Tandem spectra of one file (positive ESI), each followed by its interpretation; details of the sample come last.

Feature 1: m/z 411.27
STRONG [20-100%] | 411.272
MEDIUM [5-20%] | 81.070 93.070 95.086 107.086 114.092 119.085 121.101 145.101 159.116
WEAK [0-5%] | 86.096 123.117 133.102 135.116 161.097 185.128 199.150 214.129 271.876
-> By mass alone: 159.116 C12H15+, 145.101 C11H13+, 133.102 C10H13+, 123.117 C9H15+, 119.085 C9H11+, 114.092 C6H12NO+, 107.086 C8H11+, 95.086 C7H11+, 93.070 C7H9+, 86.096 C5H12N+, 81.070 C6H9+. Often a marker: 86.096 (leucine or isoleucine immonium); isomers are possible. It comes off at 4.6 min.

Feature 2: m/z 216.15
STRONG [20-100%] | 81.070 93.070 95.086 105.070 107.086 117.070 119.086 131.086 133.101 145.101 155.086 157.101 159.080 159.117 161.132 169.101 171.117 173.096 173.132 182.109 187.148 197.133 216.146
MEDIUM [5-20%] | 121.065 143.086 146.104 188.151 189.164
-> By mass alone: 173.132 C13H17+, 171.117 C13H15+, 169.101 C13H13+, 161.132 C12H17+, 159.117 C12H15+, 157.101 C12H13+, 155.086 C12H11+, 145.101 C11H13+, 143.086 C11H11+, 133.101 C10H13+, 131.086 C10H11+, 119.086 C9H11+, 117.070 C9H9+, 107.086 C8H11+, 105.070 C8H9+, 95.086 C7H11+, 93.070 C7H9+, 81.070 C6H9+. It comes off at 5.4 min.

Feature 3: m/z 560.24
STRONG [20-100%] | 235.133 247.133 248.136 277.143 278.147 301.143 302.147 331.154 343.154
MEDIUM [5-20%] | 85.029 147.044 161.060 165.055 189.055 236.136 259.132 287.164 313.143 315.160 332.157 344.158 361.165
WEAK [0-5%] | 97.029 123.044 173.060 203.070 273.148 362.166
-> Tentative composition C26H39O13+. The selected precursor is its M+1 isotope peak. It comes off at 5.7 min.

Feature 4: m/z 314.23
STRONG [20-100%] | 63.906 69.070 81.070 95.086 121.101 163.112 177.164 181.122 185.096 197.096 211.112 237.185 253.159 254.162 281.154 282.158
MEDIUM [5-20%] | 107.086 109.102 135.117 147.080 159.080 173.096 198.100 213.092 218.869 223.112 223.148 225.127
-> By mass alone: 109.102 C8H13+, 107.086 C8H11+, 95.086 C7H11+, 81.070 C6H9+, 69.070 C5H9+. It comes off at 5.4 min.

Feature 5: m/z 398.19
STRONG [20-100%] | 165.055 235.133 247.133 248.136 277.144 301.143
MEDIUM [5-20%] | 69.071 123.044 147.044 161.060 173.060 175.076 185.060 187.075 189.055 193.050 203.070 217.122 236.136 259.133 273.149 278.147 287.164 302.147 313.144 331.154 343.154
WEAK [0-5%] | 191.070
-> Tentative composition C20H29O8+. The selected precursor is its M+1 isotope peak. It comes off at 5.7 min.

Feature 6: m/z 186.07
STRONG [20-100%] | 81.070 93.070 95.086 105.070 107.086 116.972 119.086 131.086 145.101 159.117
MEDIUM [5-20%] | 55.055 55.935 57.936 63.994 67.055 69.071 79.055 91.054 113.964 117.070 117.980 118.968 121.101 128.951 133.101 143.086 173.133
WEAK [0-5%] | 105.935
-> By mass alone: 119.086 C9H11+, 107.086 C8H11+, 105.070 C8H9+, 95.086 C7H11+, 93.070 C7H9+, 91.054 C7H7+, 81.070 C6H9+, 79.055 C6H7+, 69.071 C5H9+, 67.055 C5H7+. It comes off at 5.3 min.

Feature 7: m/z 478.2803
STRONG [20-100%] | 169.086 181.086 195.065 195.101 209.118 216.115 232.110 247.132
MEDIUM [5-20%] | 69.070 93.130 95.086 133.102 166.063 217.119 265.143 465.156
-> By mass alone: 133.102 C10H13+, 95.086 C7H11+, 69.070 C5H9+. It comes off at 5.3 min.

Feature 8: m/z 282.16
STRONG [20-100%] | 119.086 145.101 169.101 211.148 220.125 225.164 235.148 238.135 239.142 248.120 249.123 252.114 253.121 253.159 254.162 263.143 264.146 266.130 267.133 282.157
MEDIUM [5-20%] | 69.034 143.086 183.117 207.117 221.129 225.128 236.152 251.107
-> By mass alone: 169.101 C13H13+, 145.101 C11H13+, 143.086 C11H11+, 119.086 C9H11+, 69.034 C4H5O+. It comes off at 5.0 min.

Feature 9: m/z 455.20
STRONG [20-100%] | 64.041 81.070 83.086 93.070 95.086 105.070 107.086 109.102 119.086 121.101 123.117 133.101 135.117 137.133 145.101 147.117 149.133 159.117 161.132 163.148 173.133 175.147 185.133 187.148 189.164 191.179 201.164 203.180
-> By mass alone: 173.133 C13H17+, 163.148 C12H19+, 161.132 C12H17+, 159.117 C12H15+, 149.133 C11H17+, 147.117 C11H15+, 145.101 C11H13+, 137.133 C10H17+, 135.117 C10H15+, 133.101 C10H13+, 123.117 C9H15+, 119.086 C9H11+, 109.102 C8H13+, 107.086 C8H11+, 105.070 C8H9+, 95.086 C7H11+, 93.070 C7H9+, 83.086 C6H11+, 81.070 C6H9+. It comes off at 5.3 min.

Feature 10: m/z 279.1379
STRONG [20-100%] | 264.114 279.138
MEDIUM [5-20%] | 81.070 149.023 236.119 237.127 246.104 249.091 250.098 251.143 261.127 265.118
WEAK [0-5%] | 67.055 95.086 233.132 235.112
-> By mass alone: 81.070 C6H9+. It comes off at 5.2 min.

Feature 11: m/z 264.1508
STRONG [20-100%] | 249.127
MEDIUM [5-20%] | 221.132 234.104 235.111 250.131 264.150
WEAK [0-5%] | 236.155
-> Reads as calcium adduct ion (CaC13H24N2O+). It comes off at 5.0 min.

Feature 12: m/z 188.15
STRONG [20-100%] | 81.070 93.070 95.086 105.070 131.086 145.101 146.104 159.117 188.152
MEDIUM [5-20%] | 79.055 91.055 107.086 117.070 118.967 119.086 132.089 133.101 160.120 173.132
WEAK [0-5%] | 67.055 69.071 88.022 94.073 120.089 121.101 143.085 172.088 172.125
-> Unknown. It comes off at 5.3 min.

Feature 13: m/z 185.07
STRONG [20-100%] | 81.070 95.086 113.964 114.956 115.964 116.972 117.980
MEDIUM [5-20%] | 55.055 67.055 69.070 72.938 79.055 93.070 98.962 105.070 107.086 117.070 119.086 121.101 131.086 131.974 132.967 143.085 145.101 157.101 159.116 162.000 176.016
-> By mass alone: 117.070 C9H9+, 107.086 C8H11+, 105.070 C8H9+, 93.070 C7H9+, 81.070 C6H9+, 79.055 C6H7+, 69.070 C5H9+, 67.055 C5H7+. It comes off at 5.3 min.

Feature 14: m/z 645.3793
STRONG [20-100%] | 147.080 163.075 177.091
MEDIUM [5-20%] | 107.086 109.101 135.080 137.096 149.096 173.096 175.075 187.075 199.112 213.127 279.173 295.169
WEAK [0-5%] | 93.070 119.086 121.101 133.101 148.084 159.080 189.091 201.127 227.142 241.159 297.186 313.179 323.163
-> By mass alone: 149.096 C10H13O+, 137.096 C9H13O+, 109.101 C8H13+, 107.086 C8H11+. It comes off at 5.1 min.

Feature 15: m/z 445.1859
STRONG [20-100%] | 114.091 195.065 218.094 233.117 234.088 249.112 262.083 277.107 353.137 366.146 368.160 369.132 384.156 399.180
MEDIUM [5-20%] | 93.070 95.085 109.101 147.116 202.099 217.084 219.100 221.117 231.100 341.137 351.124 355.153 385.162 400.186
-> By mass alone: 114.091 C6H12NO+, 109.101 C8H13+, 95.085 C7H11+, 93.070 C7H9+. It comes off at 4.4 min.

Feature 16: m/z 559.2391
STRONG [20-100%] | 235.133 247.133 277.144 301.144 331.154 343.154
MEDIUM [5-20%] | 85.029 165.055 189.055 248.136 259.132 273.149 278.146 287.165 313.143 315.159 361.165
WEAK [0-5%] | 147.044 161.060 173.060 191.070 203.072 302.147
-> By mass alone: 85.029 C4H5O2+. It comes off at 5.7 min.

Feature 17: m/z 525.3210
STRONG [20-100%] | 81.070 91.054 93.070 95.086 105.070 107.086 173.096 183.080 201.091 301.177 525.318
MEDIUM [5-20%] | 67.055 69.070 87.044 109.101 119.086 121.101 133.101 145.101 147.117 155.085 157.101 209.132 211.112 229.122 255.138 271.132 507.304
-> By mass alone: 157.101 C12H13+, 155.085 C12H11+, 147.117 C11H15+, 145.101 C11H13+, 133.101 C10H13+, 119.086 C9H11+, 109.101 C8H13+, 107.086 C8H11+, 105.070 C8H9+, 95.086 C7H11+, 93.070 C7H9+, 91.054 C7H7+, 87.044 C4H7O2+, 81.070 C6H9+, 69.070 C5H9+, 67.055 C5H7+. Often a marker: 91.054 (benzyl or tropylium); isomers are possible. It comes off at 5.7 min.

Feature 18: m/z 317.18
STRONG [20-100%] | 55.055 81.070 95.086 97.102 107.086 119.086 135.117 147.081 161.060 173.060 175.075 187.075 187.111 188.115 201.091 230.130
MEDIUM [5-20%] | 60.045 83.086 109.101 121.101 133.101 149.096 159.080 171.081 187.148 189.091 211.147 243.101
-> Reads as calcium adduct ion (CaC15H32NOCl+). It comes off at 5.5 min.

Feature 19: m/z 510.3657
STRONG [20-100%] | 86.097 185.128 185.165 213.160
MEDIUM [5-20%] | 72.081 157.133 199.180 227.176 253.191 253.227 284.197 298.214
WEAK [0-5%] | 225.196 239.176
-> By mass alone: 86.097 C5H12N+, 72.081 C4H10N+. Often a marker: 86.097 (leucine or isoleucine immonium); isomers are possible. It comes off at 4.6 min.

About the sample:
Species: Euphorbiaceae
Mass spectrometer: Q-Exactive Plus
Preparation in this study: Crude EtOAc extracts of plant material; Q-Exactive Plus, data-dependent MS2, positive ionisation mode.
Method: Q-Exactive Plus, ddMS2, positive mode
Material: plant crude extract
Extract: ethyl acetate
Setting: New Caledonia
Data set: New Caledonian Euphorbiaceae part1
